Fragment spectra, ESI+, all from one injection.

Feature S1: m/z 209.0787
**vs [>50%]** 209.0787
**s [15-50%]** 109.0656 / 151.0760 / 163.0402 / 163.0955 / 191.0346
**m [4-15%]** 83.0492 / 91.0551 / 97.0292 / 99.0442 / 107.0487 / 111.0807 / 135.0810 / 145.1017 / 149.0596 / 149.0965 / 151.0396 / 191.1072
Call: Composition C9H14NaO4+; not identified further. This ion alone may not settle the call. Retention time: 0.6 min.

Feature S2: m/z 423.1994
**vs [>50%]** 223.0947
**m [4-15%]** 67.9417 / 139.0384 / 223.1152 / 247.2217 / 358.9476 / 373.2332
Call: Tentative composition C20H32NaO8+. Confidence 0.87. Retention time: 1.4 min.
Fragment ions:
  139.0384 = C7H7O3+
  223.0947 = C10H16NaO4+

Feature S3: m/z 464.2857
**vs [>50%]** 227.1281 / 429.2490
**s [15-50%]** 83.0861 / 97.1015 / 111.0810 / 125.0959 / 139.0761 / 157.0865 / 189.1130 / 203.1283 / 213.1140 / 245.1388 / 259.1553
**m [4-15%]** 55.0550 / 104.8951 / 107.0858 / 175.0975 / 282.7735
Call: Tentative composition C22H42NO9+. Retention time: 4.5 min.
Fragment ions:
  55.0550 = C4H7+
  83.0861 = C6H11+
  97.1015 = C7H13+
  107.0858 = C8H11+
  111.0810 = C7H11O+
  125.0959 = C8H13O+
  139.0761 = C8H11O2+
  157.0865 = C8H13O3+
  175.0975 = C8H15O4+
  189.1130 = C9H17O4+
  203.1283 = C10H19O4+
  227.1281 = C12H19O4+
  245.1388 = C12H21O5+
  259.1553 = C13H23O5+
  429.2490 = C22H37O8+ loss of H2O + NH3

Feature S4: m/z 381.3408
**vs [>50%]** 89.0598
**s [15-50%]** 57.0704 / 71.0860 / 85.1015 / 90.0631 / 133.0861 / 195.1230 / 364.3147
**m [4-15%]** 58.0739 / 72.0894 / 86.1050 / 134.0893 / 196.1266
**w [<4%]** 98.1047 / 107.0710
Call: Tentatively 3,6,9,12-Tetraoxatetracosan-1-ol, CCCCCCCCCCCCOCCOCCOCCOCCO or a related isomer (C20H42O5, [M+NH4]+). The selected precursor is its M+1 isotope peak. Confidence 0.70. Retention time: 5.2 min.

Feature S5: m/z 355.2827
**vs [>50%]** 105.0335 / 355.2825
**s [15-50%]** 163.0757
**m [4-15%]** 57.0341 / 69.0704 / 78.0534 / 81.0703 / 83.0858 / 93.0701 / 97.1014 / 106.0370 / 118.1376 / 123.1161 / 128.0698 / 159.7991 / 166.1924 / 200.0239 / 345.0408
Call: Composition C19H40NaO4+; not identified further. This ion alone may not settle the call. Retention time: 5.5 min.

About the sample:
Sample origin: Homo sapiens
Acquired on: Q Exactive
Material: skin swab
Dataset: Pharm vs Control Skin study
